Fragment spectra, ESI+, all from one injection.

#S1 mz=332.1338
m/z 108.081; I=100 C7H10N+ | 152.071; I=72 C8H10NO2+ (C6H12O6 lost) | 236.957; I=59 | 332.134; I=48 precursor | 314.123; I=36 C14H20NO7+ (H2O lost) | 254.968; I=30 | 98.976; I=22 | 124.076; I=17 C7H10NO+ | 194.947; I=17 | 218.947; I=16 | 84.081; I=15 C5H10N+ | 176.936; I=15 | 116.986; I=14 | 56.966; I=14 | 136.076; I=14 C8H10NO+ (C6H12O7 lost) | 129.102; I=10 | 134.060; I=10 C8H8NO+ (C6H14O7 lost) | 290.971; I=9.
Best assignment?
Likely formula C14H21NO8 ([M+H]+, ion C14H22NO8+).
Structure candidates for C14H21NO8 [M+H]+, most likely first: 23% Pyridoxine + O-Hex, Cc1ncc(COC2OC(CO)C(O)C(O)C2O)c(CO)c1O; 16% Cc1ncc(COC2(CO)OC(CO)C(O)C2O)c(CO)c1O; 61% other

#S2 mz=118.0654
m/z 118.066; I=100 | 95.050; I=98 | 91.055; I=95 C7H7+ (HCN lost) | 53.039; I=94 C4H5+ (C4H3N lost) | 105.045; I=49 | 77.039; I=14 C6H5+ (C2H3N lost) | 51.024; I=10 C4H3+ (C4H5N lost) | 103.055; I=9 | 116.058; I=8 | 81.034; I=7 | 104.062; I=7 | 79.055; I=7 C6H7+ (C2HN lost) | 55.019; I=5 | 115.055; I=5 | 54.043; I=4 | 96.053; I=4 | 50.016; I=4 | 58.066; I=4.
Which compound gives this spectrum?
Ion formula probably C8H8N+.

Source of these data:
Mass spectrometer: Q Exactive Orbitrap
